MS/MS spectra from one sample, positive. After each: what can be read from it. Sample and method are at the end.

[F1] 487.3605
487.361	100	C25H52NaO7+ (precursor)
133.101	10	C10H13+
149.093	2
134.103	2
127.074	1	C7H11O2+
147.081	1
171.101	1	C9H15O3+
153.085	1
305.158	1
91.054	1	C7H7+
Annotation: C25H52NaO7+; most likely C25H52O7 as [M+Na]+. No structure assigned. Another ion of the same compound would help confirm this. RT = 490 s

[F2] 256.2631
256.263	100	C16H34NO+ (precursor)
102.091	10	C5H12NO+
88.075	8	C4H10NO+
130.122	3	C7H16NO+
116.107	2	C6H14NO+
172.169	2	C10H22NO+
131.000	2
149.013	2
95.086	1
74.060	1	C3H8NO+
Annotation: [M+H]+ of C16H33NO; probably Palmitamide, CCCCCCCCCCCCCCCC(N)=O or a near isomer. Likely class: Fatty Acyls. RT = 500 s.
Candidates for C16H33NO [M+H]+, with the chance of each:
Palmitamide, CCCCCCCCCCCCCCCC(N)=O: 74%
other: 26%

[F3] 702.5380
133.086	100	C6H13O3+
503.307	56	C22H47O12+
177.111	47	C8H17O4+
89.060	38	C4H9O2+
702.535	33	C35H76NO12+ (precursor)
504.308	21
221.135	14
134.086	11
283.172	9	C12H27O7+
175.097	8
Annotation: Tentative composition C35H76NO12+. RT = 484 s.
Candidates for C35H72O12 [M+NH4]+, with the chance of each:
CCCCCCCCCCCCCOCCOCCOCCOCCOCCOCCOCCOCCOCCOCCOCCO: 26%
CCCCCCCCCCCC(C)OCCOCCOCCOCCOCCOCCOCCOCCOCCOCCOCCO (in silico): 4%
other: 70%

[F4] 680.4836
607.390	100	C38H56O4P+
495.266	97	C30H40O4P+
551.327	87	C34H48O4P+
663.455	65
552.333	52	C34H49O4P+•
608.393	47
664.458	42	C42H65O4P+•
496.271	32
365.136	28
337.106	21
Annotation: Likely Tris(2,4-di-tert-butylphenyl)phosphate, CC(C)(C)c1ccc(OP(=O)(Oc2ccc(C(C)(C)C)cc2C(C)(C)C)Oc2ccc(C(C)(C)C)cc2C(C)(C)C)c(C(C)(C)C)c1 (C42H63O4P, [M+NH4]+). RT = 710 s.
Candidates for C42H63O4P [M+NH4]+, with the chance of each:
Tris(2,4-di-tert-butylphenyl)phosphate, CC(C)(C)c1ccc(OP(=O)(Oc2ccc(C(C)(C)C)cc2C(C)(C)C)Oc2ccc(C(C)(C)C)cc2C(C)(C)C)c(C(C)(C)C)c1: 82%
other: 18%

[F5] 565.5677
282.280	100	C18H36NO+
310.311	84	C20H40NO+
327.337	30	C20H43N2O+
299.306	28	C18H39N2O+
311.315	24
283.282	21
309.324	18	C20H41N2+
281.295	17	C18H37N2+
365.104	16
565.569	10	C36H73N2O2+ (precursor)
Annotation: [M+H]+ of C36H72N2O2; a weak lead is N-[2-(hexadecanoylamino)ethyl]octadecanamide, CCCCCCCCCCCCCCCCCC(=O)NCCNC(=O)CCCCCCCCCCCCCCC or something close to it. RT = 787 s.
Candidates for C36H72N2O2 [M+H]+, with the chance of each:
N-[2-(hexadecanoylamino)ethyl]octadecanamide, CCCCCCCCCCCCCCCCCC(=O)NCCNC(=O)CCCCCCCCCCCCCCC: 55%
other: 45%

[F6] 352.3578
352.356	100	C23H46NO+ (precursor)
100.076	25	C5H10NO+
83.072	8
310.347	4	C21H44N+
Annotation: Tentative composition C23H46NO+. RT = 592 s

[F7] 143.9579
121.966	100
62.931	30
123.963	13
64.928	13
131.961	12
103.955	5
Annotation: Reads as inorganic or metal-containing ion. RT = 749 s

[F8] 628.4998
133.086	100	C6H13O3+
415.254	74	C18H39O10+
89.061	55
177.111	39	C8H17O4+
134.090	16
416.257	14
628.497	14	C32H70NO10+ (precursor)
625.039	12
371.222	10
327.188	9
Annotation: C32H70NO10+; most likely C32H66O10 as [M+NH4]+. No structure assigned. RT = 508 s.
Candidates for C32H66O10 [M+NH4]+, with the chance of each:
CCCCCCCCCCCCCCOCCOCCOCCOCCOCCOCCOCCOCCOCCO: 29%
CCCCCCCCCCCCC(C)OCCOCCOCCOCCOCCOCCOCCOCCOCCO (in silico): 4%
other: 67%

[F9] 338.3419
338.342	100	C22H44NO+ (precursor)
135.116	88	C10H15+
97.101	69	C7H13+
83.085	68	C6H11+
121.101	56	C9H13+
114.091	52	C6H12NO+
149.132	51	C11H17+
95.085	50	C7H11+
111.080	47	C7H11O+
303.305	47	C22H39+
Annotation: C22H44NO+; most likely C22H43NO as [M+H]+. No structure assigned. RT = 585 s

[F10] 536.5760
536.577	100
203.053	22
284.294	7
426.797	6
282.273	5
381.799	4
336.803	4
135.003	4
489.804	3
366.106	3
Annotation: Tentative composition C36H74NO+. This scan alone may not settle the call. RT = 691 s

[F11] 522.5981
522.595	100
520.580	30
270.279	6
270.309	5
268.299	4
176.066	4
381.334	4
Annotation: Tentative composition C36H76N+. This scan alone may not settle the call. RT = 779 s

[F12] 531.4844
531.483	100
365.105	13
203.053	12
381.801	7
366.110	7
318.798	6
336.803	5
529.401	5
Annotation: Ion formula C32H64N2NaO2+; adduct and structure open. Another ion of the same compound would help confirm this. RT = 672 s

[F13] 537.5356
282.279	100	C18H36NO+
299.307	23
283.283	17
281.295	14	C18H37N2+
300.309	5
537.538	4	C34H69N2O2+ (precursor)
203.054	3
Annotation: [M+H]+ of C34H68N2O2; a weak lead is N-[2-(hexadecanoylamino)ethyl]hexadecanamide, CCCCCCCCCCCCCCCC(=O)NCCNC(=O)CCCCCCCCCCCCCCC or something close to it. Likely class: Fatty Acyls. This scan alone may not settle the call. RT = 720 s.
Candidates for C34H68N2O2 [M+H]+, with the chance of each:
N-[2-(hexadecanoylamino)ethyl]hexadecanamide, CCCCCCCCCCCCCCCC(=O)NCCNC(=O)CCCCCCCCCCCCCCC: 59%
other: 41%

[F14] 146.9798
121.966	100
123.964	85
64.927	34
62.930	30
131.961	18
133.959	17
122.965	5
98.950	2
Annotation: Reads as inorganic or metal-containing ion. RT = 790 s

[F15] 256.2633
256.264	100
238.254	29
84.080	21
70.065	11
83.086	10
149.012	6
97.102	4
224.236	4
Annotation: Ion formula C16H34NO+; adduct and structure open. This scan alone may not settle the call. RT = 552 s

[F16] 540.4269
340.321	100	C21H42NO2+
283.261	28	C18H35O2+
341.324	27
540.422	24	C31H58NO6+ (precursor)
102.091	12	C5H12NO+
284.262	8
123.117	8	C9H15+
270.317	6
366.336	4	C23H44NO2+
Annotation: C31H58NO6+; most likely C31H57NO6 as [M+H]+. No structure assigned. RT = 477 s.
Candidates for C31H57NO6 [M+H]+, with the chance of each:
CCCCCCCCCCCCCCCC(=O)OCCN1C(C)(C)CC(OC(=O)CCC(=O)O)CC1(C)C (in silico): 23%
other: 77%

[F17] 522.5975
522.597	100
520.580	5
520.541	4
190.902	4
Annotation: Ion formula C36H76N+; adduct and structure open. RT = 635 s

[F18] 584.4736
133.085	100	C6H13O3+
371.225	71	C16H35O9+
89.060	49	C4H9O2+
177.110	43
372.236	20
283.174	17	C12H27O7+
134.087	12
304.260	10
221.135	9
Annotation: [M+NH4]+ of C30H62O9; a weak lead is CCCCCCCCCCCCCCOCCOCCOCCOCCOCCOCCOCCOCCO or something close to it. RT = 510 s.
Candidates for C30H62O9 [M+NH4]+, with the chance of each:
CCCCCCCCCCCCCCOCCOCCOCCOCCOCCOCCOCCOCCO: 58%
other: 42%

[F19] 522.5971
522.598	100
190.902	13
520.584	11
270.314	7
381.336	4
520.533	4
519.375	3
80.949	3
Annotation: Ion formula C36H76N+; adduct and structure open. This scan alone may not settle the call. RT = 690 s

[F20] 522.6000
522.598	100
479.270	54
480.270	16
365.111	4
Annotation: Tentative composition C36H76N+. This scan alone may not settle the call. RT = 560 s

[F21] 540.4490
133.085	100
89.059	81
327.201	72	C14H31O8+
177.111	35
328.208	24
283.172	23	C12H27O7+
239.148	12	C10H23O6+
Annotation: [M+NH4]+ of C28H58O8; a weak lead is CCCCCCCCCCCCCCOCCOCCOCCOCCOCCOCCOCCO or something close to it. Likely class: Organooxygen compounds. RT = 510 s.
Candidates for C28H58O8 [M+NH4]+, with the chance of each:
CCCCCCCCCCCCCCOCCOCCOCCOCCOCCOCCOCCO: 59%
other: 41%

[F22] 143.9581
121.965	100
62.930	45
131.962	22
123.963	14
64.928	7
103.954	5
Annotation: Reads as inorganic or metal-containing ion. RT = 775 s

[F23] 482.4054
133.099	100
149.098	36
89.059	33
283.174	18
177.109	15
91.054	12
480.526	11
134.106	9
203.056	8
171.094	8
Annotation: Tentative composition C25H56NO7+. This scan alone may not settle the call. Much of the strong signal is not assigned to this ion. RT = 491 s

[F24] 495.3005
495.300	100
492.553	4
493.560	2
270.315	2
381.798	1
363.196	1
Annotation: Tentative composition C33H39N2O2+. This scan alone may not settle the call. RT = 589 s

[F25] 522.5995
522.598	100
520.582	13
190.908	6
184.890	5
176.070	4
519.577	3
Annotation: Reads as inorganic or metal-containing ion. RT = 725 s

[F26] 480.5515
480.551	100	C33H70N+ (precursor)
254.285	6	C17H36N+
464.519	5	C32H66N+
135.003	3
Annotation: Tentative composition C33H70N+. This scan alone may not settle the call. RT = 695 s.
Candidates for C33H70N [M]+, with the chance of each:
dodecyl(triheptyl)azanium, CCCCCCCCCCCC[N+](CCCCCCC)(CCCCCCC)CCCCCCC: 7%
octadecyl(tripentyl)azanium, CCCCCCCCCCCCCCCCCC[N+](CCCCC)(CCCCC)CCCCC: 3%
other: 90%

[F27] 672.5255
133.085	100	C6H13O3+
459.283	81
177.112	51	C8H17O4+
89.059	47	C4H9O2+
672.519	27	C34H74NO11+ (precursor)
134.086	15
460.278	13
Annotation: C34H74NO11+; most likely C34H70O11 as [M+NH4]+. No structure assigned. Likely class: Organooxygen compounds. RT = 507 s.
Candidates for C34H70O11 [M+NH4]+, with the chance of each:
CCCCCCCCCCCCCCOCCOCCOCCOCCOCCOCCOCCOCCOCCOCCO: 28%
CCCCCCCCCCCCC(C)OCCOCCOCCOCCOCCOCCOCCOCCOCCOCCO (in silico): 5%
other: 67%

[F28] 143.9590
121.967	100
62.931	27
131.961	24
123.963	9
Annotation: Reads as inorganic or metal-containing ion. RT = 698 s

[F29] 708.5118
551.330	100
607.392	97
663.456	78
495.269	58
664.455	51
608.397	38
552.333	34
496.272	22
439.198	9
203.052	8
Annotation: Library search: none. Formula candidates: C51H66NO+ 0.10. RT = 710 s

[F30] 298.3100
298.310	100	C19H40NO+ (precursor)
102.090	11	C5H12NO+
116.108	5
256.263	5	C16H34NO+
257.268	4
Annotation: [M+H]+ of C19H39NO; a weak lead is N-tetradecylpentanamide, CCCCCCCCCCCCCCNC(=O)CCCC or something close to it. RT = 557 s.
Candidates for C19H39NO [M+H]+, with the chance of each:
N-tetradecylpentanamide, CCCCCCCCCCCCCCNC(=O)CCCC: 23%
Hexadecanoic acid propylamide, CCCCCCCCCCCCCCCC(=O)NCCC: 18%
Palmitoylisopropylamide, CCCCCCCCCCCCCCCC(=O)NC(C)C: 5%
other: 54%

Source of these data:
Source given for the study: food metagenome
Acquired on: maXis
Material: food and beverage
Method: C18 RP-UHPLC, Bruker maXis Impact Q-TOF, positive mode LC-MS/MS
Extract: ethanol
Data set: Global Foodomics dataset 3500
MassIVE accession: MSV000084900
